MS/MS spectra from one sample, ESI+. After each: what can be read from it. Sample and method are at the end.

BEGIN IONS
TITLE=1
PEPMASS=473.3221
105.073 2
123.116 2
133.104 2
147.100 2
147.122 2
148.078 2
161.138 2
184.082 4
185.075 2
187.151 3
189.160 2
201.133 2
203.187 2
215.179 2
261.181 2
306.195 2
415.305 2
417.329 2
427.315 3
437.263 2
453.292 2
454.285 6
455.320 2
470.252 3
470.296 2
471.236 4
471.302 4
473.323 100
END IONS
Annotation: Best ion formula, uncertain: C27H46NaO5+. A better scan would help confirm this. RT = 5.6 min

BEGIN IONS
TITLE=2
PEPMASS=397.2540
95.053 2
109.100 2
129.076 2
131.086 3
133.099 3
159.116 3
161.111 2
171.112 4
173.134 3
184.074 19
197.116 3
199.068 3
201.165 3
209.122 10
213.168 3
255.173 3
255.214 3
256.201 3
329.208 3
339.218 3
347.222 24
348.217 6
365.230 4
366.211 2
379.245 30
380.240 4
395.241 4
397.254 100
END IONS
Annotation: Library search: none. Formula: undetermined. Mass differences fit H2O to 379.245, CH4O to 365.230. Low-mass fragments fit 131.086 C10H11+. RT = 5.6 min

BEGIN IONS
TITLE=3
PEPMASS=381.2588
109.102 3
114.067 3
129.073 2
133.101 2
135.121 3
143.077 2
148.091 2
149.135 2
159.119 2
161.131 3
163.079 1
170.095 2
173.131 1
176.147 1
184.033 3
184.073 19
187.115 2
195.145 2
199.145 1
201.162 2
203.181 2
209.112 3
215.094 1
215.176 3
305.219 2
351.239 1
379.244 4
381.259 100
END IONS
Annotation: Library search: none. Formula: undetermined. Low-mass fragments fit 109.102 C8H13+. RT = 5.6 min

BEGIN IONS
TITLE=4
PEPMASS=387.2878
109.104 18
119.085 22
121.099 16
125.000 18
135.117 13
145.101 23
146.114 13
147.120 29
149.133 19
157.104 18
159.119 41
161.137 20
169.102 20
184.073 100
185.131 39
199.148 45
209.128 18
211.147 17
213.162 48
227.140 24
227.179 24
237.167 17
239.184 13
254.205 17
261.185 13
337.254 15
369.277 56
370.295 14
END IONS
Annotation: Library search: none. Formula: undetermined. Mass differences fit H2O to 369.277. Low-mass fragments fit 149.133 C11H17+. RT = 5.7 min

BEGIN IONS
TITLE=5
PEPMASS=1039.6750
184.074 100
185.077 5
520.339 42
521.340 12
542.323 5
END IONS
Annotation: Best ion formula, uncertain: C52H101N2O14P2+. Likely class: Glycerophospholipids. RT = 5.7 min.
Peak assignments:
- 184.074 = C5H15NO4P+

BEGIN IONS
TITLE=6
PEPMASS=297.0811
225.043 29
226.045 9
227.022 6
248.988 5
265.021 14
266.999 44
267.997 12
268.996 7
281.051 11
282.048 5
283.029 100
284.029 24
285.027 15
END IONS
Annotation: Reads as siloxane background ion. A better scan would help confirm this. RT = 5.7 min

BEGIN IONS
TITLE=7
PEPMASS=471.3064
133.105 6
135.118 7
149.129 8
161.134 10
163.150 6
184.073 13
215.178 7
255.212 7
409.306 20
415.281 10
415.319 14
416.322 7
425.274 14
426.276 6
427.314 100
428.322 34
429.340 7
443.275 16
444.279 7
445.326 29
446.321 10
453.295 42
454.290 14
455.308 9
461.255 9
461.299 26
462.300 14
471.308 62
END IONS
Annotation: Best ion formula, uncertain: C27H44NaO5+. RT = 5.8 min

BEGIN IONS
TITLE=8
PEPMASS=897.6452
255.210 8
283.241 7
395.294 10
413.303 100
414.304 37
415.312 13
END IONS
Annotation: Likely formula C27H44O5 ([2M+H]+, ion C54H89O10+). Likely class: Steroids and steroid derivatives. This ion alone may not settle the call. RT = 5.9 min.
Peak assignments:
- 255.210 = C19H27+
- 283.241 = C21H31+
- 395.294 = C27H39O2+
- 413.303 = C27H41O3+

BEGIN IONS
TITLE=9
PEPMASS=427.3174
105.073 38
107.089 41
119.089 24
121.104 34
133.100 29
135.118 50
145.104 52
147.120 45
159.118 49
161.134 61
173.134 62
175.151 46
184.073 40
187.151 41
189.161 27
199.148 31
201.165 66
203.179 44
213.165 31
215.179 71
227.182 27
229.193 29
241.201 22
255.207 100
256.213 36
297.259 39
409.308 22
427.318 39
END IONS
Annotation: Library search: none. Formula: undetermined. Mass differences fit H2O to 409.308. Low-mass fragments fit 161.134 C12H17+, 135.118 C10H15+. RT = 6.1 min

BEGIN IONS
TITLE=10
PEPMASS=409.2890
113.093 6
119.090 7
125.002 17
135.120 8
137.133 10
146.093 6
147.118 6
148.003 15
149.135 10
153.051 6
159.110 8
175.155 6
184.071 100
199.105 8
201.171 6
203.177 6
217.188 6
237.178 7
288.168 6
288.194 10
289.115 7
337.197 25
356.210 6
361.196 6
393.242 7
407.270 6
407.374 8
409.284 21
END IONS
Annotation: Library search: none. Formula: undetermined. Low-mass fragments fit 147.118 C11H15+, 137.133 C10H17+. RT = 6.3 min

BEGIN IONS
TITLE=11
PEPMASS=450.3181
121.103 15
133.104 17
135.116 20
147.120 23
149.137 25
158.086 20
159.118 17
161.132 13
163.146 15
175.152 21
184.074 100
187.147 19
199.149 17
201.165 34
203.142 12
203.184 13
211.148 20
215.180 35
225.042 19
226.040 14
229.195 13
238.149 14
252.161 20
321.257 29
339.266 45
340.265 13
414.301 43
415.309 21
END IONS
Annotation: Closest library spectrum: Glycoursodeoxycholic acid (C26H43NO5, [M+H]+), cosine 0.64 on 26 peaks; too weak to name it. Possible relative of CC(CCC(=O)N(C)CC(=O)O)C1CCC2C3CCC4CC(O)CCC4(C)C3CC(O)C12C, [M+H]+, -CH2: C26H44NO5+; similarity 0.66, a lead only. Ranked ion formulas (unconfirmed): C26H44NO5+ 0.25. Mass differences fit 2 H2O to 414.301. Low-mass fragments fit 159.118 C12H15+, 121.103 C9H13+. RT = 6.3 min

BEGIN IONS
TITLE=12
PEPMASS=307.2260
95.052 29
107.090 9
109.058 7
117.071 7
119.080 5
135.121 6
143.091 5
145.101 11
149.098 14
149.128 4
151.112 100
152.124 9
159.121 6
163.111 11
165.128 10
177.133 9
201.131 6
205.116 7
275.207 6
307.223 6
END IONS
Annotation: Likely formula C19H30O3 ([M+H]+, ion C19H31O3+). RT = 6.6 min.
Peak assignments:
- 117.071 = C9H9+
- 145.101 = C11H13+
- 149.098 = C10H13O+
- 151.112 = C10H15O+
- 163.111 = C11H15O+
- 165.128 = C11H17O+

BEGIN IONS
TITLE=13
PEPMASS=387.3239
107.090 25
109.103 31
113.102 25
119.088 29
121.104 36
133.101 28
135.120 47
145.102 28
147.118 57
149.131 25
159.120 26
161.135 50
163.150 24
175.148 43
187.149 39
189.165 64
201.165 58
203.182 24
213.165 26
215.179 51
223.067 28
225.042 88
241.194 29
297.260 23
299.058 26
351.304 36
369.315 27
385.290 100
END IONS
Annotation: Composition C26H43O2+; not identified further. A better scan would help confirm this. Much of the strong signal is not assigned to this ion. RT = 6.6 min

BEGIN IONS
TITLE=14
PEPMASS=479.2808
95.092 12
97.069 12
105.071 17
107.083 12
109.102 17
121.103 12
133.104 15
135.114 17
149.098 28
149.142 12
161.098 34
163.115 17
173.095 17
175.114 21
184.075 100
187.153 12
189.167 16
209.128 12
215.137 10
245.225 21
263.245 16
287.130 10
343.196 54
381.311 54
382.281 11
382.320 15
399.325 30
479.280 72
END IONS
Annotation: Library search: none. Formula: undetermined. Mass differences fit SO3 to 399.325. Low-mass fragments fit 109.102 C8H13+. RT = 6.6 min

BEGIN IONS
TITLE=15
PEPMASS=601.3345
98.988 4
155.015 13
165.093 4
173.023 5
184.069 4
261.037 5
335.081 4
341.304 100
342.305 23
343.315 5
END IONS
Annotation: Probably LPI 18:0, C27H53O12P, as [M+H]+. RT = 6.7 min.
Peak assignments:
- 261.037 = C6H14O9P+
- 341.304 = C21H41O3+

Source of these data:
Source given for the study: animalia
Acquired on: maXis
Preparation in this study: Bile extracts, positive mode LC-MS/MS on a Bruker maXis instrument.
Method: positive mode LC-MS/MS, maXis
Material: bile
Project: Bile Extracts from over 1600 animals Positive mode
